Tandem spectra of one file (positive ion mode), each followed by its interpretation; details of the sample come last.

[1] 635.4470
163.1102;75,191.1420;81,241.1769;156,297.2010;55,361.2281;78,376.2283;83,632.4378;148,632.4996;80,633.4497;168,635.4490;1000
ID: Ion formula probably C35H64NaO8+. A better scan would help confirm this. Observed at 671 s.

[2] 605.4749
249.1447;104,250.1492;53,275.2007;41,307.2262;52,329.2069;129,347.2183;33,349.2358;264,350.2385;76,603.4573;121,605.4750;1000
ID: Ion formula probably C35H66NaO6+. A better scan would help confirm this. Observed at 676 s.
Assigned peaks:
  249.1447 C13H22NaO3+
  275.2007 C18H27O2+
  347.2183 C19H32NaO4+
  349.2358 C19H34NaO4+
  605.4750 C35H66NaO6+ precursor

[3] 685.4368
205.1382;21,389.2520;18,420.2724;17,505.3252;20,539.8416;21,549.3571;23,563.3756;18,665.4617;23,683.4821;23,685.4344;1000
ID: Ion formula probably C42H63NaO4P+. This ion alone may not settle the call. Observed at 673 s.

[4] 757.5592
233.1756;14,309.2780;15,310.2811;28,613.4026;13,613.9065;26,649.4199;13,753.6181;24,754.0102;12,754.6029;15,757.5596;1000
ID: Ion formula probably C44H78NaO8+. This ion alone may not settle the call. Observed at 743 s.

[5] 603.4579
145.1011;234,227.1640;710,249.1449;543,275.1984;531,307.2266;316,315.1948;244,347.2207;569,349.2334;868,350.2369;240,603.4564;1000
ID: Low-mass fragments fit 145.1011 C11H13+. Observed at 675 s.

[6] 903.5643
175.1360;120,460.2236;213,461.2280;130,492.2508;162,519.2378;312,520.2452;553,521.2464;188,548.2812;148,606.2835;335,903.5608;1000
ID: Ion formula probably C55H75N4O7+. Class: Tetrapyrroles and derivatives. Observed at 665 s.
Candidates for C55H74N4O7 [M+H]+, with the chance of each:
  C=Cc1c(C)c2cc3nc(c4c5nc(cc6[nH]c(cc1[nH]2)c(C)c6CC)C(C)=C5C1(O)OOC41C(=O)OC)C(CCC(=O)OCC=C(C)CCCC(C)CCCC(C)CCCC(C)C)C3C: 0.22
  C=Cc1c(C)c2cc3nc(c4c5nc(cc6[nH]c(cc1[nH]2)c(C)c6CC)C(C)=C5C(=O)OC4(O)C(=O)OC)C(CCC(=O)OCC=C(C)CCCC(C)CCCC(C)CCCC(C)C)C3C: 0.04
  none of these: 0.74
Assigned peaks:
  175.1360 C12H17N+•
  548.2812 C36H38NO4+
  606.2835 C38H40NO6+
  903.5608 C55H75N4O7+ precursor

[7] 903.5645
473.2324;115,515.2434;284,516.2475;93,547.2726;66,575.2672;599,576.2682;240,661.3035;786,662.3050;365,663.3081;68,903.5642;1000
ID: Ion formula probably C55H75N4O7+. A better scan would help confirm this. Observed at 689 s.
Assigned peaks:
  547.2726 C34H35N4O3+
  575.2672 C35H35N4O4+
  661.3035 C39H41N4O6+
  903.5642 C55H75N4O7+ precursor

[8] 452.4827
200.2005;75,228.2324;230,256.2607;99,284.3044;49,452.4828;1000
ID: Tentatively N-hexadecyltetradecanamide, CCCCCCCCCCCCCCCCNC(=O)CCCCCCCCCCCCC or a related isomer (C30H61NO, [M+H]+). Class: Fatty Acyls. Observed at 736 s.
Candidates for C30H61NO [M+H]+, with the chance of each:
  N-hexadecyltetradecanamide, CCCCCCCCCCCCCCCCNC(=O)CCCCCCCCCCCCC: 0.27
  N-octadecyldodecanamide, CCCCCCCCCCCCCCCCCCNC(=O)CCCCCCCCCCC: 0.18
  N-tetradecylhexadecanamide, CCCCCCCCCCCCCCCC(=O)NCCCCCCCCCCCCCC: 0.09
  none of these: 0.46
Assigned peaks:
  200.2005 C12H26NO+
  228.2324 C14H30NO+
  452.4828 C30H62NO+ precursor

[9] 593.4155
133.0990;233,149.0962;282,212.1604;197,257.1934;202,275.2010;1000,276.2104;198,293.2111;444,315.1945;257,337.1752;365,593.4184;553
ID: Not annotated. Observed at 681 s.

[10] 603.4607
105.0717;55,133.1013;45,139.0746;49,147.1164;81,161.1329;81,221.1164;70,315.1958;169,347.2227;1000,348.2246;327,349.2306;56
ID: C37H63O6+; most likely C37H62O6 as [M+H]+. No structure assigned. Observed at 716 s.
Candidates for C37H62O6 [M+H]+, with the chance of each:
  CCCCCCCCCCCCCCCC(=O)OC(C)C=C(C)C(CCC(C)=CCc1oc(OC)c(C)c(=O)c1C)OC (in silico): 0.14
  none of these: 0.86
Assigned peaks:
  133.1013 C10H13+
  139.0746 C8H11O2+
  147.1164 C11H15+
  161.1329 C12H17+
  221.1164 C13H17O3+
  315.1958 C20H27O3+
  347.2227 C21H31O4+

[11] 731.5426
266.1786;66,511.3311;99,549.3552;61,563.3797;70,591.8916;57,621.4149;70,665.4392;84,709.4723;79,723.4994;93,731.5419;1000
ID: Ion formula probably C42H76NaO8+. A better scan would help confirm this. Observed at 738 s.

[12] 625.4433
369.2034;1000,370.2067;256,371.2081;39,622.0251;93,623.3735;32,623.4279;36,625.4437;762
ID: C37H62NaO6+; most likely C37H62O6 as [M+Na]+. No structure assigned. This ion alone may not settle the call. Observed at 716 s.
Assigned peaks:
  369.2034 C21H30NaO4+
  625.4437 C37H62NaO6+ precursor

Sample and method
Organism: Cyanobacteria
MS platform: maXis
Title: Cyanobacteria Plate 32 33 34
